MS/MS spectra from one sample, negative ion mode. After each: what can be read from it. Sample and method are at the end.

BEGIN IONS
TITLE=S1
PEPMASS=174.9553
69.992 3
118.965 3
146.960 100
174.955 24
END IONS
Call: Likely inorganic or metal-containing ion. This scan alone may not settle the call. Confidence 0.78. It comes off at 2363 s. Collision energy 21.5.

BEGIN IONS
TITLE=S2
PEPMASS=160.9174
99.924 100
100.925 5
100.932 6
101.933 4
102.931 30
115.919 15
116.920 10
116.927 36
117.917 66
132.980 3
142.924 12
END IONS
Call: Likely inorganic or metal-containing ion. Confidence 0.80. The spectrum may be mixed. It comes off at 2362 s. Collision energy 21.5.

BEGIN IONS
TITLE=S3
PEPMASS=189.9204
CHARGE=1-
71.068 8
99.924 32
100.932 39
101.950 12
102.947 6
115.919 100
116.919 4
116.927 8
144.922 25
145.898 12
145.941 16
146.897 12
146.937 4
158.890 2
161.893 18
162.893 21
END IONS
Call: Likely inorganic or metal-containing ion. Confidence 0.80. It comes off at 2363 s. Collision energy 21.5.

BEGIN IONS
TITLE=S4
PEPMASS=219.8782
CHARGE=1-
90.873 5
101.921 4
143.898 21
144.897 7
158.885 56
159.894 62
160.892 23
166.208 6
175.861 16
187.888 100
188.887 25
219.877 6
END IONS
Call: Likely inorganic or metal-containing ion. Confidence 0.80. It comes off at 2362 s. Collision energy 21.5.

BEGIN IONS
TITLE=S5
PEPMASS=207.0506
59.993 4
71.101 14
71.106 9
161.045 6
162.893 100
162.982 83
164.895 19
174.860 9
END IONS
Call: Likely inorganic or metal-containing ion. Confidence 0.80. The spectrum may be mixed. It comes off at 2362 s. Collision energy 21.5.

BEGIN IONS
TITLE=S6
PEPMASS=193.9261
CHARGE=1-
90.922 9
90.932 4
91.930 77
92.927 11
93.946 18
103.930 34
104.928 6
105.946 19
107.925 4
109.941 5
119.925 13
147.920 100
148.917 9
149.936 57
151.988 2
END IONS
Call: Likely inorganic or metal-containing ion. Confidence 0.80. It comes off at 2363 s. Collision energy 21.5.

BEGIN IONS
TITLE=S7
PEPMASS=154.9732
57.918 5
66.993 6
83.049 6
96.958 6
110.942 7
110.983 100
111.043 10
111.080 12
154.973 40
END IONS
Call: Likely inorganic or metal-containing ion. Confidence 0.80. The spectrum may be mixed. It comes off at 2363 s. Collision energy 21.5.

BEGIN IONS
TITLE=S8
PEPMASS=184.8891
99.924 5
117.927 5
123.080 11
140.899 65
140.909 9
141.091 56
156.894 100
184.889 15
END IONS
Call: Neutral losses: CO to 156.894, CO2 to 140.899. Formula: undetermined. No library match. The spectrum may be mixed. It comes off at 2362 s. Collision energy 21.5.

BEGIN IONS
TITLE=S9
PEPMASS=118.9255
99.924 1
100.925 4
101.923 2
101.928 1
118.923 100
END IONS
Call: Likely inorganic or metal-containing ion. Confidence 0.80. It comes off at 2361 s. Collision energy 21.5.

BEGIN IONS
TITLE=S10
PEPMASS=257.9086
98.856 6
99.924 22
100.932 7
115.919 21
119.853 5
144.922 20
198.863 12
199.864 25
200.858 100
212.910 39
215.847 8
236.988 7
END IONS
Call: Likely inorganic or metal-containing ion. Confidence 0.80. It comes off at 2364 s. Collision energy 21.5.

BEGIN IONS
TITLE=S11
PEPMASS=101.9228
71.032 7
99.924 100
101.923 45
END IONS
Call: Likely inorganic or metal-containing ion. Confidence 0.65. The spectrum may be mixed. It comes off at 2362 s. Collision energy 21.5.

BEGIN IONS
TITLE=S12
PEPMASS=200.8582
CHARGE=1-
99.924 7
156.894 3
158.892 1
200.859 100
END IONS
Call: Likely inorganic or metal-containing ion. Confidence 0.80. It comes off at 2363 s. Collision energy 21.5.

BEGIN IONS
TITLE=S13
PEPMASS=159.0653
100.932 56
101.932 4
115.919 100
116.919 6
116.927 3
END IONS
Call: Likely inorganic or metal-containing ion. Confidence 0.80. The spectrum may be mixed. It comes off at 2362 s. Collision energy 21.5.

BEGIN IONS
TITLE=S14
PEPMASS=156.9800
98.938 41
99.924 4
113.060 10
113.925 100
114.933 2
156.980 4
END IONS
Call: Likely inorganic or metal-containing ion. Confidence 0.80. It comes off at 2364 s. Collision energy 21.5.

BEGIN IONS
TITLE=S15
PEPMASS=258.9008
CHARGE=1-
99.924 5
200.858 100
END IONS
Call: Likely inorganic or metal-containing ion. This scan alone may not settle the call. Confidence 0.78. It comes off at 2363 s. Collision energy 21.5.

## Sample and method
Species: Solanum lycopersicum
Acquired on: Thermo Q Exactive Plus Orbitrap
This injection: treatment: hypoxia (48 h waterlogging); material: roots; method: C30 reversed phase, negative mode; strain: Moneymaker; extract: isopropanol/chloroform/methanol lipid extraction; chromatography: Reversed phase; Thermo Accucore C30 (150 x 2.1mm,2.6um)
Title: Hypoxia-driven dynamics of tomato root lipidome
